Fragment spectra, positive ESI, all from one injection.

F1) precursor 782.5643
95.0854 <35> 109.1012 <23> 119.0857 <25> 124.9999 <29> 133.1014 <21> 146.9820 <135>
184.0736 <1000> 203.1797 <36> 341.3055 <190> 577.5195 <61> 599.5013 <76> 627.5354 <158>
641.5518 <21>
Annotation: Tentative composition C42H82NNaO8P+. This scan alone may not settle the call. (p = 0.69). Observed at 57.3 min.
Assigned peaks: 146.9820 C2H5NaO4P+ | 341.3055 C21H41O3+ | 599.5013 C37H68NaO4+

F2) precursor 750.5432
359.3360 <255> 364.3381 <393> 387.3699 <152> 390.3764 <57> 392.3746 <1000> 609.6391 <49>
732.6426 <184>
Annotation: The ion is C43H77NO7P+. This scan alone may not settle the call. Some main peaks are unassigned, so the spectrum may be mixed. Observed at 56.6 min.

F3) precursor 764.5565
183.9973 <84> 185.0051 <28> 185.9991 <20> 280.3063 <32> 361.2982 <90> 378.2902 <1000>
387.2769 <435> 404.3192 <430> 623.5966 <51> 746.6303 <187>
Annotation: The ion is C44H79NO7P+. Class: Glycerophospholipids. This scan alone may not settle the call. (p = 0.97). Observed at 57.1 min.
Assigned peaks: 387.2769 C24H37NO3+•

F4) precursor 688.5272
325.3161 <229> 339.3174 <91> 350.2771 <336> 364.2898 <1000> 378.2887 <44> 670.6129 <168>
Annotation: The ion is C38H75NO7P+. Class: Glycerophospholipids. This scan alone may not settle the call. (p = 0.98). Observed at 56.4 min.

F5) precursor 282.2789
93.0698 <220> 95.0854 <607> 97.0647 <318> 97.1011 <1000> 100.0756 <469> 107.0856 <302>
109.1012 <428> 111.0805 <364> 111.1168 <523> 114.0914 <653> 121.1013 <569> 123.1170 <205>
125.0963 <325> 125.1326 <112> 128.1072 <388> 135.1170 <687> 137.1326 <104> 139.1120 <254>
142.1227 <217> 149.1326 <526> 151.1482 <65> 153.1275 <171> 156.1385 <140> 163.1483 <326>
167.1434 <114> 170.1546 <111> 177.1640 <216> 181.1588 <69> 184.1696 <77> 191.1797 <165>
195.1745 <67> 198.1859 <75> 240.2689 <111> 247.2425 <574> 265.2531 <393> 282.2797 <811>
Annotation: A weak lead: FA 18:1 amide, C18H35NO, [M+H]+. (p = 0.62). Observed at 56.7 min.
Assigned peaks: 93.0698 C7H9+ | 95.0854 C7H11+ | 97.0647 C6H9O+ | 97.1011 C7H13+ | 100.0756 C5H10NO+ | 107.0856 C8H11+ | 109.1012 C8H13+ | 111.0805 C7H11O+ | 111.1168 C8H15+ | 114.0914 C6H12NO+ | 121.1013 C9H13+ | 123.1170 C9H15+ | 125.0963 C8H13O+ | 125.1326 C9H17+ | 128.1072 C7H14NO+ | 135.1170 C10H15+ | 137.1326 C10H17+ | 139.1120 C9H15O+ | 142.1227 C8H16NO+ | 149.1326 C11H17+ | 151.1482 C11H19+ | 153.1275 C10H17O+ | 156.1385 C9H18NO+ | 167.1434 C11H19O+ | 170.1546 C10H20NO+ | 181.1588 C12H21O+ | 184.1696 C11H22NO+ (loss of C7H14) | 195.1745 C13H23O+ (loss of C5H13N) | 198.1859 C12H24NO+ (loss of C6H12) | 240.2689 C16H34N+ (loss of C2H2O) | 247.2425 C18H31+ (loss of H2O + NH3) | 265.2531 C18H33O+ (loss of NH3) | 282.2797 C18H36NO+ precursor

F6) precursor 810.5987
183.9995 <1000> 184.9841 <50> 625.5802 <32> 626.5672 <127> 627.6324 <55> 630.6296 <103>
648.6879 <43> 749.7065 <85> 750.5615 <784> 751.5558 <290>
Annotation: Tentative composition C46H85NO8P+. Observed at 57.1 min.

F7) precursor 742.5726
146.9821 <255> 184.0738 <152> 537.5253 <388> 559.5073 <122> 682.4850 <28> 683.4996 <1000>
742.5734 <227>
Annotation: Tentative composition C40H82NNaO7P+. (p = 0.71). Observed at 57.4 min.
Assigned peaks: 146.9821 C2H5NaO4P+ | 537.5253 C35H69O3+ | 683.4996 C37H73NaO7P+ (loss of C3H9N) | 742.5734 C40H82NNaO7P+ precursor

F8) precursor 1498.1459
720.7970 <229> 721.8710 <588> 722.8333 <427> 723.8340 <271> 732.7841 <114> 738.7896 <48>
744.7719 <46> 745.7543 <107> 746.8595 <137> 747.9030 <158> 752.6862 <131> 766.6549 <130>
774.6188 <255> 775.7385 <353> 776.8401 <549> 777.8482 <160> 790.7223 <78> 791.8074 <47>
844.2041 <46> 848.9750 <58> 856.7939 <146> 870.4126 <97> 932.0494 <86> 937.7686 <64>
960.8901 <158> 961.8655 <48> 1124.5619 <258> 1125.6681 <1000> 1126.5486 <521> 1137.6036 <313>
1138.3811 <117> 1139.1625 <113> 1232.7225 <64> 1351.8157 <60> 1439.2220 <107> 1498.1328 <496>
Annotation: Tentative composition C82H164NO17P2+. What was isolated is the M+1 isotope of that ion. Observed at 57.5 min.

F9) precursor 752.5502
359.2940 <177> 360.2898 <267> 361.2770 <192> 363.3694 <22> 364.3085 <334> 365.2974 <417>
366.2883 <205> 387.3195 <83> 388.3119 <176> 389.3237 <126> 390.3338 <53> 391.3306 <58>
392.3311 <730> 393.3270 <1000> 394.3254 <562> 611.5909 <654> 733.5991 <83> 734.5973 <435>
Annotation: Tentative composition C43H77NO7P+. What was isolated is the M+2 isotope of that ion. (p = 0.60). Observed at 56.6 min.

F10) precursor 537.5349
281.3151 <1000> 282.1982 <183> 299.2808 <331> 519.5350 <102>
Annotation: The ion is C34H69N2O2+. This scan alone may not settle the call. Some main peaks are unassigned, so the spectrum may be mixed. Observed at 57.3 min.

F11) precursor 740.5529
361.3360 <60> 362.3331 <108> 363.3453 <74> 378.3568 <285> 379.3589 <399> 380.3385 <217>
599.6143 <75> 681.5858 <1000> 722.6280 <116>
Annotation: The ion is C40H80NNaO7P+. This scan alone may not settle the call. Observed at 57.0 min.

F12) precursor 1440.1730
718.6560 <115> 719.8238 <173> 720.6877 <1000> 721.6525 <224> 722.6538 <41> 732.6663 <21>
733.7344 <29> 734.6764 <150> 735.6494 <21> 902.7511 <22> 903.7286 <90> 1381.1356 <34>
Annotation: Tentative composition C80H165N2O14P2+. This ion alone may not settle the call. Some main peaks are unassigned, so the spectrum may be mixed. Observed at 57.4 min.

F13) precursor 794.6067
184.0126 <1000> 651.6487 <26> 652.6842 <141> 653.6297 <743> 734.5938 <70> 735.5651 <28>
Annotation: A weak lead: PC 38:3, C46H86NO8P, [M+H-H2O]+. This scan alone may not settle the call. (p = 0.67). Observed at 56.6 min.

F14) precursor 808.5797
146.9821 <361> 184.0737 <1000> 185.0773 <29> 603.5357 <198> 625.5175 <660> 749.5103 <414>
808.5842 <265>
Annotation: Tentative composition C44H84NNaO8P+. This scan alone may not settle the call. (p = 0.60). Observed at 56.9 min.
Assigned peaks: 146.9821 C2H5NaO4P+ | 603.5357 C39H71O4+ | 749.5103 C41H75NaO8P+ (loss of C3H9N) | 808.5842 C44H84NNaO8P+ precursor

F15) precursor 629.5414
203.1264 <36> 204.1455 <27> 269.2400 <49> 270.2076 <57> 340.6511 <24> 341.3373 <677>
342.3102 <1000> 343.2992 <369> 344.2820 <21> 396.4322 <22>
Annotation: Tentative composition C41H71O4+. What was isolated is the M+2 isotope of that ion. Observed at 56.8 min.

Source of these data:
Organism: Homo sapiens
Mass spectrometer: LTQ Orbitrap Velos
Study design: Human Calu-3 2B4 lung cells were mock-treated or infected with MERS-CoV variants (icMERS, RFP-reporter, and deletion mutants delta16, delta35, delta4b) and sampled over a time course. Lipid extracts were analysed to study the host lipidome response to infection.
Sample: material: Calu-3 2B4 cells; method: lipidomics, positive mode; treatment: mock infection; time: 18 hours
Data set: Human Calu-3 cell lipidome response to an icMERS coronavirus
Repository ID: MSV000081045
